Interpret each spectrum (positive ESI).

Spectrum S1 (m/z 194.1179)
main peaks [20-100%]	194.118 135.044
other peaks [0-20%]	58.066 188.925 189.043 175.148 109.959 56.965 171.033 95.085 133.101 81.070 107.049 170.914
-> [M]+ of C11H16NO2; best candidate, uncertain: (4-carboxyphenyl)methyl-trimethylazanium, C[N+](C)(C)Cc1ccc(C(=O)O)cc1. Observed at 6.5 min.
Candidates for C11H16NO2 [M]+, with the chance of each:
(4-carboxyphenyl)methyl-trimethylazanium, C[N+](C)(C)Cc1ccc(C(=O)O)cc1: 0.55
(3-carboxyphenyl)methyl-trimethylazanium, C[N+](C)(C)Cc1cccc(C(=O)O)c1: 0.06
other: 0.39

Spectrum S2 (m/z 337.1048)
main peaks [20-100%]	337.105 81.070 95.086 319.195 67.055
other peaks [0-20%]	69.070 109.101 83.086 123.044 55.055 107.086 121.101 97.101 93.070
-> C18H18NaO5+; most likely C18H18O5 as [M+Na]+. No structure assigned. Observed at 6.6 min.

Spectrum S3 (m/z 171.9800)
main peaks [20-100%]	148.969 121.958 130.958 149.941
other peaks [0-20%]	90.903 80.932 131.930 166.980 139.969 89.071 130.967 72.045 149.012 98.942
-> Likely inorganic or metal-containing ion. Observed at 6.7 min.

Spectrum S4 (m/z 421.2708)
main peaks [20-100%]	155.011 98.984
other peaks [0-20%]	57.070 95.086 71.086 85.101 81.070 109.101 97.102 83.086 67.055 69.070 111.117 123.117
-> Ion formula probably C21H42O6P+. Observed at 6.8 min.
Candidates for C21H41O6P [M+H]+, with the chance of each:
CPA(18:0/0:0), CCCCCCCCCCCCCCCCCC(=O)OCC1COP(=O)(O)O1: 0.41
other: 0.59

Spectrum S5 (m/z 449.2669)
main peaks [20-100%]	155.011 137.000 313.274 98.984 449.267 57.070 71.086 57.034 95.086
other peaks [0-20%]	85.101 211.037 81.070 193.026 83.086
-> C22H42O7P+; most likely C22H41O7P as [M+H]+. No structure assigned. This ion alone may not settle the call. Observed at 6.6 min.

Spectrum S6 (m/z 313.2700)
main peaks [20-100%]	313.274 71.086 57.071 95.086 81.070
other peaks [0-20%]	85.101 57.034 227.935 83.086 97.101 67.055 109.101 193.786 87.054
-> Low-mass fragments fit 95.086 C7H11+, 71.086 C5H11+, 57.071 C4H9+. Observed at 6.6 min.

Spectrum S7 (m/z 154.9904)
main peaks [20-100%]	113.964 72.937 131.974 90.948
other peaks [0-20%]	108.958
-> Likely inorganic or metal-containing ion. Observed at 6.7 min.

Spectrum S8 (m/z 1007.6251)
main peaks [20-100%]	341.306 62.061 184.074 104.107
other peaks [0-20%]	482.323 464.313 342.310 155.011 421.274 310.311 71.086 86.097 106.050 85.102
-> Low-mass fragments fit 104.107 C5H14NO+, 71.086 C5H11+, 62.061 C2H8NO+. Commonly read as 104.107 (choline), though other structures fit. Observed at 6.9 min.

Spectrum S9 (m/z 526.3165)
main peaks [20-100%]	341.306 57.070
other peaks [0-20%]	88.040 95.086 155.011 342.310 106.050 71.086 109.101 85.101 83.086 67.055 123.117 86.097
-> A weak lead: LPS 18:0, C24H48NO9P, [M+H]+. A better scan would help confirm this. Observed at 6.7 min.

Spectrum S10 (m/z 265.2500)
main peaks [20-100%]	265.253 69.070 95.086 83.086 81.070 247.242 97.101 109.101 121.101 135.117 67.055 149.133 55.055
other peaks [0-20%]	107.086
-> Formula candidates: C16H34NaO+ (score 0.22, explains 86%). Low-mass fragments fit 55.055 C4H7+. Observed at 6.9 min.

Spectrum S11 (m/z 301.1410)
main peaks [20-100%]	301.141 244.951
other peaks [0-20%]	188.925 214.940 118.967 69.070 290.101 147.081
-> Ion formula probably C16H22NaO4+. A better scan would help confirm this. Observed at 6.7 min.

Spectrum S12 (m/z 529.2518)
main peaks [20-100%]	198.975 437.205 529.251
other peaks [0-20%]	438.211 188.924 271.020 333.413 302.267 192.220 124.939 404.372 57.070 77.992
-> Formula candidates: C26H38N2NaO8+ (score 0.29, explains 65%). Observed at 6.6 min.

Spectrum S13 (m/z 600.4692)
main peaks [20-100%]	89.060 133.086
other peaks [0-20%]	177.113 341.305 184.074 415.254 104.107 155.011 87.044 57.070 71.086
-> Likely Polidocanol, CCCCCCCCCCCCOCCOCCOCCOCCOCCOCCOCCOCCOCCO or a close isomer (C30H62O10, [M+NH4]+). Likely class: Organooxygen compounds. Observed at 6.9 min.
Candidates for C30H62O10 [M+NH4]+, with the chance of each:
Polidocanol, CCCCCCCCCCCCOCCOCCOCCOCCOCCOCCOCCOCCOCCO: 0.85
other: 0.15

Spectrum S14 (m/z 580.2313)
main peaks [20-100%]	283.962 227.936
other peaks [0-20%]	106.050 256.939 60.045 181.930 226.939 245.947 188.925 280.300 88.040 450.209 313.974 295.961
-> Low-mass fragments fit 106.050 C3H8NO3+, 88.040 C3H6NO2+, 60.045 C2H6NO+. Observed at 6.9 min.

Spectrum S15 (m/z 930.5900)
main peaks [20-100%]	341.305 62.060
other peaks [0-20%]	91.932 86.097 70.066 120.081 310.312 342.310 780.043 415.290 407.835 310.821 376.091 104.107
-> Low-mass fragments fit 86.097 C5H12N+, 70.066 C4H8N+, 62.060 C2H8NO+. Observed at 6.8 min.

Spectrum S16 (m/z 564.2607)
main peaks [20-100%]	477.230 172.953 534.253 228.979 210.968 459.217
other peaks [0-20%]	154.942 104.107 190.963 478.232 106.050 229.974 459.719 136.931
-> Precursor loses CH2O to 534.253. Low-mass fragments fit 106.050 C3H8NO3+, 104.107 C5H14NO+. Observed at 6.9 min.

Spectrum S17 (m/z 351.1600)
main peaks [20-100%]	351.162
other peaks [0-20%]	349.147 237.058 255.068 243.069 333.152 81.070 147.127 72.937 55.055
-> Formula candidates: C20H20FN4O+ (score 0.68, explains 85%). Top candidate: [M+H]+ of C20H19FN4O. Low-mass fragments fit 81.070 C6H9+, 55.055 C4H7+. Observed at 6.7 min.

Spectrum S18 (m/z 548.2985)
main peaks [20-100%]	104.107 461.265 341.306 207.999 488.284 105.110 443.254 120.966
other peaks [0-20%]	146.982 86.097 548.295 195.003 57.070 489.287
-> A weak lead: LPS 18:0, C24H48NO9P, [M+Na]+. Observed at 6.9 min.

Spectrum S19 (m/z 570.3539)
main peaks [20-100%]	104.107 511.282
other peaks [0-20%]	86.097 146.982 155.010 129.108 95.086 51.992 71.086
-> A weak lead: LPC 20:2, C28H54NO7P, [M+Na]+. Observed at 6.6 min.

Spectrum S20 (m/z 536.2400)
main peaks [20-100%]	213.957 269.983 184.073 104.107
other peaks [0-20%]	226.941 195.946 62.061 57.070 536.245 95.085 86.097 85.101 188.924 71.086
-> Low-mass fragments fit 104.107 C5H14NO+, 62.061 C2H8NO+, 57.070 C4H9+. Commonly read as 104.107 (choline), though other structures fit. Observed at 6.8 min.

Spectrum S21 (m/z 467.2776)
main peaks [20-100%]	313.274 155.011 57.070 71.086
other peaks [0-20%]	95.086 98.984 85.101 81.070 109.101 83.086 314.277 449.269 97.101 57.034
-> Ion formula probably C22H44O8P+. Observed at 6.6 min.

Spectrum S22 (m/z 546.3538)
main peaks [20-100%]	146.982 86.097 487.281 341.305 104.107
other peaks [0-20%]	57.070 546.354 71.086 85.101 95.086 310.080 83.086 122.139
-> C26H54NNaO7P+; most likely C26H54NO7P as [M+Na]+. No structure assigned. Likely class: Glycerophospholipids. Observed at 6.7 min.

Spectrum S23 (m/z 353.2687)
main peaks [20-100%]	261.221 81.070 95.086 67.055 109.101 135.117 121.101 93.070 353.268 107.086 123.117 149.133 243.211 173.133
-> A weak lead: MG 18:3, C21H36O4, [M+H]+. Observed at 7.0 min.

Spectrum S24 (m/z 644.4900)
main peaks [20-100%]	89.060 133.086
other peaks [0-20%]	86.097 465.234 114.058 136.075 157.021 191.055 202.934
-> Low-mass fragments fit 133.086 C6H13O3+, 89.060 C4H9O2+, 86.097 C5H12N+. Commonly read as 133.086 (polyethylene glycol unit), 89.060 (polyethylene glycol unit), though other structures fit. Observed at 7.0 min.

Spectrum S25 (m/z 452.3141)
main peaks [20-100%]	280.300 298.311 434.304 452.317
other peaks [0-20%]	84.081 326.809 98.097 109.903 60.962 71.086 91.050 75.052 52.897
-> A weak lead: LPE O-17:1, C22H46NO6P, [M+H]+. Observed at 6.7 min.

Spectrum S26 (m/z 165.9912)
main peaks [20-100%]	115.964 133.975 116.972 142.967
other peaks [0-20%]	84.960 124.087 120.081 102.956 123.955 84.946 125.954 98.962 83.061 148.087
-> Likely inorganic or metal-containing ion. Observed at 6.7 min.

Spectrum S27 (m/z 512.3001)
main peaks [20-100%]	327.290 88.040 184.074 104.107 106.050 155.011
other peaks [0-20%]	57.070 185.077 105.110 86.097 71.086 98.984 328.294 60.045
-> A weak lead: LPS 17:0, C23H46NO9P, [M+H]+. Observed at 6.5 min.

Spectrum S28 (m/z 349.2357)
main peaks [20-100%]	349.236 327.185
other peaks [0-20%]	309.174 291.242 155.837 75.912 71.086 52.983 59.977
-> Ion formula probably C19H34NaO4+. This ion alone may not settle the call. Observed at 6.6 min.

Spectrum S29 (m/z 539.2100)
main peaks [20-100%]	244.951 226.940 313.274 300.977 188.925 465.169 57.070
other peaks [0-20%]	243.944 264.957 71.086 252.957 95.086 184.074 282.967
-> Low-mass fragments fit 95.086 C7H11+, 71.086 C5H11+, 57.070 C4H9+. Observed at 6.6 min.

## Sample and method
Sample origin: Mus musculus
Mass spectrometer: Q Exactive
Study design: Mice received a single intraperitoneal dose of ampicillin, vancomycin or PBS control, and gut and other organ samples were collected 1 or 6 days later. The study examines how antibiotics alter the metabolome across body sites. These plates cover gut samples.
Extract: methanol-water (1:1)
Material: duodenum
Method: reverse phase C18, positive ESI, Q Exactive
Title: ABX 3D Mouse Plates 1-16
Accession: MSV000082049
